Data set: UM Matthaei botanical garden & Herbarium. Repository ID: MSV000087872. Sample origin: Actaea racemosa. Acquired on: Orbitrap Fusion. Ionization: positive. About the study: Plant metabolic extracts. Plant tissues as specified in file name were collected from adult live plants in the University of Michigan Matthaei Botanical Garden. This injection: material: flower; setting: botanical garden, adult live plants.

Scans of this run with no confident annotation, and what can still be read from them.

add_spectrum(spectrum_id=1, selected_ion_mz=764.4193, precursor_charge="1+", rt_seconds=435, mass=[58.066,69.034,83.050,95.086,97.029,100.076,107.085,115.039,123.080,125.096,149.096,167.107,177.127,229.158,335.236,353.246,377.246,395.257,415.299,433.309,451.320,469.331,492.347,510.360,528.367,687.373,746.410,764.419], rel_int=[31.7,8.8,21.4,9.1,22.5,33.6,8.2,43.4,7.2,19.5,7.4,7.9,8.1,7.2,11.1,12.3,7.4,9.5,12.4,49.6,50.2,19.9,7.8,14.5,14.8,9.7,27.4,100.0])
Precursor loses H2O to 746.410. By mass alone: 115.039 C5H7O3+, 107.085 C8H11+, 100.076 C5H10NO+, 97.029 C5H5O2+, 95.086 C7H11+, 83.050 C5H7O+, 69.034 C4H5O+, 58.066 C3H8N+. Formula: undetermined. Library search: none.

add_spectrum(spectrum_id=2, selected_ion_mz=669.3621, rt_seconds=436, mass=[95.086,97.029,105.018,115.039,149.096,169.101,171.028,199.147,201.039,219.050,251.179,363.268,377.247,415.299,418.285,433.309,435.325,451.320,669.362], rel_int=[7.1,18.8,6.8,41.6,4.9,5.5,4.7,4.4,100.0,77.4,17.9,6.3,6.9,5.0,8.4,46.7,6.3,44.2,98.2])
Tentative composition C38H53O10+. Another ion of the same compound would help confirm this. Confidence 0.74.
Assigned peaks: 95.086 = C7H11+; 97.029 = C5H5O2+; 105.018 = C3H5O4+; 115.039 = C5H7O3+; 149.096 = C10H13O+; 169.101 = C13H13+; 171.028 = C7H7O5+; 199.147 = C15H19+; 219.050 = C8H11O7+; 251.179 = C19H23+; 363.268 = C26H35O+; 377.247 = C26H33O2+; 415.299 = C30H39O+; 433.309 = C30H41O2+; 435.325 = C30H43O2+; 451.320 = C30H43O3+; 669.362 = C38H53O10+ (precursor)

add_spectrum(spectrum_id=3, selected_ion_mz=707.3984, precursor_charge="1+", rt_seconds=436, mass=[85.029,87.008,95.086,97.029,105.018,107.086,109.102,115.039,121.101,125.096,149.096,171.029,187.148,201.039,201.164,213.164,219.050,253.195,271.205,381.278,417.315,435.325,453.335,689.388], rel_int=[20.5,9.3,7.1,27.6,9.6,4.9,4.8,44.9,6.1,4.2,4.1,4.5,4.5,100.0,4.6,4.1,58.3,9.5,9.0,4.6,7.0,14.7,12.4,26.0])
Ion C38H59O12+, likely [M+H]+ of C38H58O12; structure open. Likely class: Steroids and steroid derivatives. Confidence 0.88.
Chance of each structure for C38H58O12 [M+H]+: CC1C2OC(C)(C)C(O)C2(O)OC2CC3(C)C4CCC5C(C)(C)C(OC6OCC(O)C(O)C6OC(=O)CC(=O)O)CCC56CC46CCC3(C)C21 9%; CC1CC2OC3(OC2C(C)(C)O)C1C1(C)CCC24CC25CCC(OC2OCC(O)C(O)C2OC(=O)CC(=O)O)C(C)(C)C5CCC4C1(C)C3O (in silico) 7%; something else 84%
Assigned peaks: 85.029 = C4H5O2+; 87.008 = C3H3O3+; 95.086 = C7H11+; 97.029 = C5H5O2+; 105.018 = C3H5O4+; 107.086 = C8H11+; 109.102 = C8H13+; 115.039 = C5H7O3+; 125.096 = C8H13O+; 149.096 = C10H13O+; 171.029 = C7H7O5+; 201.164 = C15H21+; 213.164 = C16H21+; 219.050 = C8H11O7+; 253.195 = C19H25+; 271.205 = C19H27O+; 381.278 = C26H37O2+; 417.315 = C30H41O+; 435.325 = C30H43O2+; 453.335 = C30H45O3+; 689.388 = C38H57O11+

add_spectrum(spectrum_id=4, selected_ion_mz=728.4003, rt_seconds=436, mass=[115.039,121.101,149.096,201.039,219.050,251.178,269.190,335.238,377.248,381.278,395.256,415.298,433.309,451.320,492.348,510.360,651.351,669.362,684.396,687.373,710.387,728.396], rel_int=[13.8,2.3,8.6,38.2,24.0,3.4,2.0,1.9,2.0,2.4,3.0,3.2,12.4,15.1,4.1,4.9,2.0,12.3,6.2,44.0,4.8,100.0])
By mass alone: 115.039 C5H7O3+. Formula: undetermined. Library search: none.

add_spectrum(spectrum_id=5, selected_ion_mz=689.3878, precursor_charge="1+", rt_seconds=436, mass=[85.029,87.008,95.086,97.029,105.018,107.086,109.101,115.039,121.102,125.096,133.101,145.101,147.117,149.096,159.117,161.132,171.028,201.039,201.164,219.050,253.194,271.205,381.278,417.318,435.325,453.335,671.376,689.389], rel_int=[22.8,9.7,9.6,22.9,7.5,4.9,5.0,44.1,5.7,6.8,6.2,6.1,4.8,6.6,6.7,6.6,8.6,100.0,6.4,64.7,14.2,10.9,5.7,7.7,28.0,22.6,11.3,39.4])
Tentative composition C38H57O11+. Confidence 0.51.
Assigned peaks: 85.029 = C4H5O2+; 87.008 = C3H3O3+; 95.086 = C7H11+; 97.029 = C5H5O2+; 105.018 = C3H5O4+; 107.086 = C8H11+; 109.101 = C8H13+; 115.039 = C5H7O3+; 125.096 = C8H13O+; 133.101 = C10H13+; 145.101 = C11H13+; 147.117 = C11H15+; 149.096 = C10H13O+; 161.132 = C12H17+; 171.028 = C7H7O5+; 201.164 = C15H21+; 219.050 = C8H11O7+; 253.194 = C19H25+; 271.205 = C19H27O+; 381.278 = C26H37O2+; 435.325 = C30H43O2+; 453.335 = C30H45O3+; 689.389 = C38H57O11+ (precursor)

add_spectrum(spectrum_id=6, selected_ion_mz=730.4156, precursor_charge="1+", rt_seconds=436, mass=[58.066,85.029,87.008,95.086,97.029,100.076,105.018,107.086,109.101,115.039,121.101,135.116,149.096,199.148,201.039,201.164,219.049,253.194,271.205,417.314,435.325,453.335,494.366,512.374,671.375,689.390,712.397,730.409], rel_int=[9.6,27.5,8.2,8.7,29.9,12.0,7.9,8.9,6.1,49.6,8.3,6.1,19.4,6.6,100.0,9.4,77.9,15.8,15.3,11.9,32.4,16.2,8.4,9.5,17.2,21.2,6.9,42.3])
Tentative composition C40H60NO11+. Another ion of the same compound would help confirm this. Confidence 0.65.
Assigned peaks: 58.066 = C3H8N+; 85.029 = C4H5O2+; 87.008 = C3H3O3+; 95.086 = C7H11+; 97.029 = C5H5O2+; 100.076 = C5H10NO+; 105.018 = C3H5O4+; 107.086 = C8H11+; 109.101 = C8H13+; 115.039 = C5H7O3+; 135.116 = C10H15+; 149.096 = C10H13O+; 199.148 = C15H19+; 201.164 = C15H21+; 219.049 = C8H11O7+; 253.194 = C19H25+; 271.205 = C19H27O+; 417.314 = C30H41O+; 435.325 = C30H43O2+; 453.335 = C30H45O3+; 494.366 = C32H48NO3+; 512.374 = C32H50NO4+; 689.390 = C38H57O11+; 730.409 = C40H60NO11+ (precursor)

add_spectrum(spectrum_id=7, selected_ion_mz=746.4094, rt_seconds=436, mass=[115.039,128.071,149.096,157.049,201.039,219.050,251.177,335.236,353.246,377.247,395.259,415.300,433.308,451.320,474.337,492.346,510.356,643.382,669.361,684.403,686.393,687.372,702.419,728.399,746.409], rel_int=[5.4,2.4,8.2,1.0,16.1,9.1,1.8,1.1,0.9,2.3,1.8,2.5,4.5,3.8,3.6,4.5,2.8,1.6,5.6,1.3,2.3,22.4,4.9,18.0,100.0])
Tentative composition C40H60NO12+. Another ion of the same compound would help confirm this. Confidence 0.54.
Assigned peaks: 115.039 = C5H7O3+; 128.071 = C6H10NO2+; 149.096 = C10H13O+; 157.049 = C7H9O4+; 219.050 = C8H11O7+; 335.236 = C24H31O+; 353.246 = C24H33O2+; 377.247 = C26H33O2+; 395.259 = C26H35O3+; 415.300 = C30H39O+; 451.320 = C30H43O3+; 474.337 = C32H44NO2+; 492.346 = C32H46NO3+; 643.382 = C37H55O9+; 669.361 = C38H53O10+; 686.393 = C38H56NO10+; 687.372 = C38H55O11+; 702.419 = C39H60NO10+; 728.399 = C40H58NO11+; 746.409 = C40H60NO12+ (precursor)

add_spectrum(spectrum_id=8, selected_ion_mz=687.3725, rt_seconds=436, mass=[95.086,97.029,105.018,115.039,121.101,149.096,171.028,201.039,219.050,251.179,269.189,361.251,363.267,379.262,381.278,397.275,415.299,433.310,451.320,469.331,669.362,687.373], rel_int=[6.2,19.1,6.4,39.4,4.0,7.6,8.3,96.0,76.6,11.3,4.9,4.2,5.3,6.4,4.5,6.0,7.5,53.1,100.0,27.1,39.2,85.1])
Tentative composition C38H55O11+. Confidence 0.76.
Assigned peaks: 95.086 = C7H11+; 97.029 = C5H5O2+; 105.018 = C3H5O4+; 115.039 = C5H7O3+; 149.096 = C10H13O+; 171.028 = C7H7O5+; 219.050 = C8H11O7+; 251.179 = C19H23+; 269.189 = C19H25O+; 361.251 = C26H33O+; 363.267 = C26H35O+; 379.262 = C26H35O2+; 381.278 = C26H37O2+; 397.275 = C26H37O3+; 415.299 = C30H39O+; 433.310 = C30H41O2+; 451.320 = C30H43O3+; 469.331 = C30H45O4+; 669.362 = C38H53O10+; 687.373 = C38H55O11+ (precursor)
